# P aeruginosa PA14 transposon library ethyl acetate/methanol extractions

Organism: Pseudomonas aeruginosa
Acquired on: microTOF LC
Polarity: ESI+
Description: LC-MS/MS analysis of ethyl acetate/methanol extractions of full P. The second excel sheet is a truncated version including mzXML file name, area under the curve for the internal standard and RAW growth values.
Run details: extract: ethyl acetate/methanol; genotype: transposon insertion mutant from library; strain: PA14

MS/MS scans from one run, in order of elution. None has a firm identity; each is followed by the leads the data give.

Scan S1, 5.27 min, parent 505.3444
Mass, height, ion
83.0880, 34, 
97.0637, 50, C6H9O+
107.0859, 48, C8H11+
109.1018, 31, 
111.1161, 46, C8H15+
135.1175, 258, C10H15+
136.1217, 36, 
153.1273, 999, C10H17O+
154.1317, 125, 
171.1382, 384, C10H19O2+
Assignment: Likely Rha-C10-C10, CCCCCCCC(CC(=O)O)OC(=O)CC(CCCCCCC)OC1OC(C)C(O)C(O)C1O or a close isomer (C26H48O9, [M+H]+). Class: Fatty Acyls. Confidence 0.80.
Chance of each structure for C26H48O9 [M+H]+: Rha-C10-C10, CCCCCCCC(CC(=O)O)OC(=O)CC(CCCCCCC)OC1OC(C)C(O)C(O)C1O 0.80; something else 0.20

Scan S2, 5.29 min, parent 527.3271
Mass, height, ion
169.0461, 181, C6H10NaO4+
183.1017, 42, C10H15O3+
211.1315, 542, 
212.1300, 42, 
331.1411, 34, C15H23O8+
357.1891, 618, 
358.1902, 116, 
381.2607, 680, C20H38NaO5+
382.2652, 143, 
527.3199, 999, C26H48NaO9+ precursor
Assignment: Likely Rha-C10-C10, CCCCCCCC(CC(=O)O)OC(=O)CC(CCCCCCC)OC1OC(C)C(O)C(O)C1O or a close isomer (C26H48O9, [M+Na]+). Class: Fatty Acyls. Confidence 0.79.
Chance of each structure for C26H48O9 [M+Na]+: Rha-C10-C10, CCCCCCCC(CC(=O)O)OC(=O)CC(CCCCCCC)OC1OC(C)C(O)C(O)C1O 0.79; something else 0.21

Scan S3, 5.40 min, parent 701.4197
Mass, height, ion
211.1333, 154, C12H19O3+
315.1052, 710, 
333.1147, 67, 
409.2941, 589, 
410.3006, 114, 
411.3191, 82, C26H44NaO2+
503.2539, 157, C24H39O11+
531.2720, 121, C24H44NaO11+
555.3489, 234, C28H52NaO9+
701.4118, 999, C34H62NaO13+ precursor
Assignment: Tentatively CCCCCCCCCC(CC(=O)O)OC(=O)CC(CCCCCCC)OC1OC(C)C(O)C(O)C1OC1OC(C)C(O)C(O)C1O or a related isomer (C34H62O13, [M+Na]+). Class: Fatty Acyls. Confidence 0.52.
Chance of each structure for C34H62O13 [M+Na]+: CCCCCCCCCC(CC(=O)O)OC(=O)CC(CCCCCCC)OC1OC(C)C(O)C(O)C1OC1OC(C)C(O)C(O)C1O 0.38; something else 0.62

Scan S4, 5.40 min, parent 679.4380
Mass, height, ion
135.1167, 233, C10H15+
153.1267, 800, C10H17O+
163.1485, 599, C12H19+
171.1382, 575, C10H19O2+
181.1578, 999, C12H21O+
182.1638, 154, 
199.1697, 758, C12H23O2+
200.1751, 107, 
239.0918, 246, C12H15O5+
293.1228, 131, C12H21O8+
Assignment: Tentatively CCCCCCCCCC(CC(=O)O)OC(=O)CC(CCCCCCC)OC1OC(C)C(O)C(O)C1OC1OC(C)C(O)C(O)C1O or a related isomer (C34H62O13, [M+H]+). Class: Fatty Acyls. Confidence 0.52.
Chance of each structure for C34H62O13 [M+H]+: CCCCCCCCCC(CC(=O)O)OC(=O)CC(CCCCCCC)OC1OC(C)C(O)C(O)C1OC1OC(C)C(O)C(O)C1O 0.16; CCCCCCCCCC(CC(=O)OC(CCCCCCC)CC(=O)O)OC1OC(C)C(O)C(O)C1OC1OC(C)C(O)C(O)C1O 0.14; CCCCCCCCCC(CC(=O)O)OC(=O)CC(CCCCCCC)OC1OC(C)C(O)C(OC2OC(C)C(O)C(O)C2O)C1O 0.04; something else 0.66

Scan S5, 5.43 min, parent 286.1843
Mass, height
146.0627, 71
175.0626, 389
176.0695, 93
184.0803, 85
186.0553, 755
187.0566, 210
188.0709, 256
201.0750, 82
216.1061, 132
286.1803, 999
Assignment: Reads as calcium adduct ion (CaC17H28N+). Confidence 0.81.

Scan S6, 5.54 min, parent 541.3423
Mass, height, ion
169.0470, 113, C6H10NaO4+
187.0559, 98, 
196.0717, 116, 
211.1290, 384, C10H20NaO3+
225.1474, 82, 
357.1851, 337, C16H30NaO7+
363.3291, 85, C24H43O2+
371.2020, 183, 
395.2787, 505, 
541.3366, 999, C27H50NaO9+ precursor
Assignment: Likely formula C27H50O9 ([M+Na]+, ion C27H50NaO9+). A better scan would help confirm this. Confidence 0.80.

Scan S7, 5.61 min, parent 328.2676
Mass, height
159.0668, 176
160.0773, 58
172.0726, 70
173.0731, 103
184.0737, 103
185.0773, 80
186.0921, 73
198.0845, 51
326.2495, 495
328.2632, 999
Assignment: Ion formula probably C22H34NO+. A better scan would help confirm this.

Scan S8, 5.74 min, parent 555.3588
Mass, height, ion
187.0617, 80, C8H11O5+
211.1302, 487, C10H20NaO3+
212.1322, 77, 
239.1617, 255, 
313.0894, 87, C12H18NaO8+
357.1855, 999, C16H30NaO7+
358.1917, 162, 
385.2251, 114, C20H33O7+
409.2920, 916, C22H42NaO5+
410.2975, 305, 
Assignment: Tentatively CCCCCCCCCC(CC(=O)O)OC(=O)CC(CCCCCCC)OC1OC(C)C(O)C(O)C1O or a related isomer (C28H52O9, [M+Na]+). Class: Fatty Acyls. Confidence 0.51.
Chance of each structure for C28H52O9 [M+Na]+: CCCCCCCCCC(CC(=O)O)OC(=O)CC(CCCCCCC)OC1OC(C)C(O)C(O)C1O 0.41; CCCCCCCCCC(CC(=O)OC(CCCCCCC)CC(=O)O)OC1OC(C)C(O)C(O)C1O 0.14; something else 0.45

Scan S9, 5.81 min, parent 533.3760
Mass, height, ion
97.1024, 78, C7H13+
121.1000, 92, C9H13+
135.1162, 213, C10H15+
153.1260, 874, C10H17O+
154.1317, 78, 
163.1475, 474, C12H19+
171.1375, 425, C10H19O2+
181.1580, 999, C12H21O+
182.1629, 94, 
199.1696, 328, C12H23O2+
Assignment: Tentatively CCCCCCCCCC(CC(=O)OC(CCCCCCC)CC(=O)O)OC1OC(C)C(O)C(O)C1O or a related isomer (C28H52O9, [M+H]+). Class: Fatty Acyls. Confidence 0.52.
Chance of each structure for C28H52O9 [M+H]+: CCCCCCCCCC(CC(=O)OC(CCCCCCC)CC(=O)O)OC1OC(C)C(O)C(O)C1O 0.26; CCCCCCCCCC(CC(=O)O)OC(=O)CC(CCCCCCC)OC1OC(C)C(O)C(O)C1O 0.18; something else 0.56

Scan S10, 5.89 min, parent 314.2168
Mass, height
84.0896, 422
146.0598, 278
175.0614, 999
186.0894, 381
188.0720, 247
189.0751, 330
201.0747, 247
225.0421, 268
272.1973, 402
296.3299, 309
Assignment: Reads as metal adduct ion. A better scan would help confirm this. Confidence 0.70.

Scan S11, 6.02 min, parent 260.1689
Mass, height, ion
147.0669, 492, 
174.0555, 275, C10H8NO2+ (loss of C6H14)
175.0612, 999, 
176.0660, 521, 
188.0703, 391, C11H10NO2+ (loss of C5H12)
200.0719, 391, 
Assignment: Likely formula C16H21NO2 ([M+H]+, ion C16H22NO2+). Confidence 0.75.
Chance of each structure for C16H21NO2 [M+H]+: 2-heptyl-3-hydroxy-4(1H)-Quinolone, CCCCCCCc1nc2ccccc2c(O)c1O 0.24; something else 0.76

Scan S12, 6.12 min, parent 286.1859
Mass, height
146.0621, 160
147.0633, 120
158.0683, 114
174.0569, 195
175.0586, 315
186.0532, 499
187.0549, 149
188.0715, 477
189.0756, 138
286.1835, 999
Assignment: Reads as calcium adduct ion (CaC17H28N+). A better scan would help confirm this. Confidence 0.53.

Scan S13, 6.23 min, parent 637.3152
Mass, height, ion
239.0430, 125, C4H17O7P2+
337.0236, 999, 
338.0298, 151, 
393.0860, 468, C15H23O8P2+
394.0807, 122, 
469.1097, 251, 
470.0979, 100, 
525.1759, 550, C25H35O8P2+
581.2429, 806, C29H43O8P2+ (loss of C4H8)
582.2419, 368, 
Assignment: Ion formula probably C33H51O8P2+. Confidence 0.58.
Chance of each structure for C33H50O8P2 [M+H]+: CC(C)(C)c1ccc(OP2(=O)OCC3(CO2)COP(=O)(Oc2ccc(C(C)(C)C)cc2C(C)(C)C)OC3)c(C(C)(C)C)c1 0.47; something else 0.53

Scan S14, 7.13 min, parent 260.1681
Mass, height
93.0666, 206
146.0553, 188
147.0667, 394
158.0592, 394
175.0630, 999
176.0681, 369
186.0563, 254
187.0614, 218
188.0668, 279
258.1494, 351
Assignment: Ion formula probably C16H22NO2+. A better scan would help confirm this.

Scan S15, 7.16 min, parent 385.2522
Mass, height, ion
102.0128, 322, 
118.9727, 87, C2H3N2S2+
160.9947, 565, 
161.9959, 57, 
162.9905, 43, 
273.1203, 999, C11H21N4S2+
274.1239, 126, 
275.1147, 134, 
Assignment: Likely formula C19H36N4S2 ([M+H]+, ion C19H37N4S2+). Confidence 0.71.
Chance of each structure for C19H36N4S2 [M+H]+: 6-(dioctylamino)-1H-1,3,5-triazine-2,4-dithione, CCCCCCCCN(CCCCCCCC)c1nc(=S)[nH]c(=S)[nH]1 0.10; 6-[bis(2-ethylhexyl)amino]-1H-1,3,5-triazine-2,4-dithione, CCCCC(CC)CN(CC(CC)CCCC)c1nc(=S)[nH]c(=S)[nH]1 0.06; something else 0.84

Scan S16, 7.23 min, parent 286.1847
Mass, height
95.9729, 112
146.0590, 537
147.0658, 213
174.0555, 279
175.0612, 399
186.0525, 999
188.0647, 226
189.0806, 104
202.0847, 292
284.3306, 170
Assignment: Reads as calcium adduct ion (CaC17H28N+). A better scan would help confirm this. Confidence 0.55.

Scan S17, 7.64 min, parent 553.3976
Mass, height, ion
263.1854, 47, 
313.1782, 999, C15H30NaO3S+
314.0997, 56, 
314.1753, 110, 
325.3258, 39, 
371.1816, 44, 
453.2874, 44, 
522.4001, 51, 
550.6288, 72, 
551.6401, 42, 
Assignment: Tentatively CCCCCCCCCCCCOC(=O)CCSCCC(=O)OCCCCCCC(O)CCCCC or a related isomer (C30H58O5S, [M+Na]+). This ion alone may not settle the call. Confidence 0.51.

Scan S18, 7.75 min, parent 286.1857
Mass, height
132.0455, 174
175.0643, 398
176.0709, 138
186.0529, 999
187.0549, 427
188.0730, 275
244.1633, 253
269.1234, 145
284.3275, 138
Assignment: Reads as calcium adduct ion (CaC15H29NNa+). Confidence 0.79.

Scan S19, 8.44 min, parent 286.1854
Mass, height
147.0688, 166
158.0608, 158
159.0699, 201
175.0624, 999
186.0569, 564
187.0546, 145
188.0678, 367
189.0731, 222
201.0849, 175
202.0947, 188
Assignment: Reads as calcium adduct ion (CaC17H28N+). Confidence 0.81.
